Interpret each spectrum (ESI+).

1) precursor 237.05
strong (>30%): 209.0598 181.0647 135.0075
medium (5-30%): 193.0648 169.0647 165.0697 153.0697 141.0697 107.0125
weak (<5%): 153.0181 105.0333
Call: Probably not a sample metabolite as such: calcium adduct ion, CaC10H15NOS+. Estimated probability 0.69.

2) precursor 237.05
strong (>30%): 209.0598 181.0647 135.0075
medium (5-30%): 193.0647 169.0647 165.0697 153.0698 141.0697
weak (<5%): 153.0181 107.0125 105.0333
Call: Probably not a sample metabolite as such: calcium adduct ion, CaC10H15NOS+. Estimated probability 0.69.

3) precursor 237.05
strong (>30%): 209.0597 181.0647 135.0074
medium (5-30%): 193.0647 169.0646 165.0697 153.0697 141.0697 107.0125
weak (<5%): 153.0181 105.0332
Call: Probably not a sample metabolite as such: calcium adduct ion, CaC10H15NOS+. Estimated probability 0.69.

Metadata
Acquired on: LTQ Orbitrap
Extract: 75% methanol with 0.1% formic acid
Run type: standard
Material: polyphenol standard compound
Title: MSn study of polyphenol standards
MassIVE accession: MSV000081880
